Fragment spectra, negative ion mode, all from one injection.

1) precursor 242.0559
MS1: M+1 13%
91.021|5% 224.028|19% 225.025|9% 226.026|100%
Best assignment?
Ranked ion formulas (unconfirmed): C12H8N3O3- 0.69. If right, neutral C12H9N3O3, [M-H]-. Retention 2.2 min.

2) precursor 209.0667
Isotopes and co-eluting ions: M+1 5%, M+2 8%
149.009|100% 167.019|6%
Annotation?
Ranked ion formulas (unconfirmed): C6H8F3N4O- 0.67. If right, neutral C6H9F3N4O, [M-H]-. Retention 2.3 min.

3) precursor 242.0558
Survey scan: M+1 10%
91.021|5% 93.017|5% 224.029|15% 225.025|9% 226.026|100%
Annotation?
Ranked ion formulas (unconfirmed): C12H8N3O3- 0.09. Retention 2.4 min.

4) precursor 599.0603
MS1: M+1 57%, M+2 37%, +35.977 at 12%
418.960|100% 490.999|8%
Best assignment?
Reads as inorganic or metal-containing ion. Estimated probability 0.65. Retention 2.5 min.

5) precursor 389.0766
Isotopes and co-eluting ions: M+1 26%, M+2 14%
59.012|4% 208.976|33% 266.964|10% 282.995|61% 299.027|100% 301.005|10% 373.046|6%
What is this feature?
Ranked ion formulas (unconfirmed): C13H17N4O8S- 0.09. Retention 2.5 min.

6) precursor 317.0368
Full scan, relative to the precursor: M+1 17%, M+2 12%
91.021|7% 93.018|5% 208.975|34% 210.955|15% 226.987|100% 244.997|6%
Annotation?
Reads as inorganic or metal-containing ion. Estimated probability 0.80. Retention 2.6 min.

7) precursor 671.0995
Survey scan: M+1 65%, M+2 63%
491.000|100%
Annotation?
Unknown. Retention 2.6 min.

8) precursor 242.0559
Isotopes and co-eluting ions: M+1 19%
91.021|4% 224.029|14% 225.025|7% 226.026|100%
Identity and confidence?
Ranked ion formulas (unconfirmed): C12H8N3O3- 0.10. Retention 2.6 min.

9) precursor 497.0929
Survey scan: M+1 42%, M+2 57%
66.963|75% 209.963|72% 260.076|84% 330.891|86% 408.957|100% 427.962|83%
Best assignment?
Reads as inorganic or metal-containing ion. Estimated probability 0.65. Retention 2.6 min.

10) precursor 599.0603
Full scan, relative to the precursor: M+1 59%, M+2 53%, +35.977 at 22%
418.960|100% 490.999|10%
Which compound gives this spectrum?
Reads as inorganic or metal-containing ion. Estimated probability 0.65. Retention 2.7 min.

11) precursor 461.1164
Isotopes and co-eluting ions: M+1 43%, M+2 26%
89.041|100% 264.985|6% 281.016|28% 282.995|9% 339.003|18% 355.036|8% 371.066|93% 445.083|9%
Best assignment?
Ranked ion formulas (unconfirmed): C23H20F3N2O3S- 0.45. Retention 2.7 min.

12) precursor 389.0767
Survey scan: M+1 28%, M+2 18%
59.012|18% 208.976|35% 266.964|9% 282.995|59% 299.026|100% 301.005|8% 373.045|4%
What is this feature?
Ranked ion formulas (unconfirmed): C13H17N4O8S- 0.26. Retention 2.7 min.

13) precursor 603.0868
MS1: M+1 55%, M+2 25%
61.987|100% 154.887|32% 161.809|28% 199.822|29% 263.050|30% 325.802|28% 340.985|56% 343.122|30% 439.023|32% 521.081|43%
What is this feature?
Reads as inorganic or metal-containing ion. Estimated probability 0.65. Retention 2.7 min.

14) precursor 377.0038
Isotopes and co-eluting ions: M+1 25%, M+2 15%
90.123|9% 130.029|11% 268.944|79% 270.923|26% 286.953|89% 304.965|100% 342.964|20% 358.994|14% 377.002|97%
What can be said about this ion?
Reads as inorganic or metal-containing ion. Estimated probability 0.80. Retention 2.8 min.

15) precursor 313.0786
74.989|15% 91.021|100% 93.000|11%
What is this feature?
Ranked ion formulas (unconfirmed): C14H18ClN2O2S- 0.13. Retention 2.8 min.

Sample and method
Species: Homo sapiens
Mass spectrometer: Thermo Scientific Q Exactive Orbitrap
Treatment: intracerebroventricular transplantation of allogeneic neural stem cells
Method: lipidomics negative mode
Material: cerebrospinal fluid
Time: 1 month after transplantation
Clinical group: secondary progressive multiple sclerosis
Sample metadata: time group: FU1
Data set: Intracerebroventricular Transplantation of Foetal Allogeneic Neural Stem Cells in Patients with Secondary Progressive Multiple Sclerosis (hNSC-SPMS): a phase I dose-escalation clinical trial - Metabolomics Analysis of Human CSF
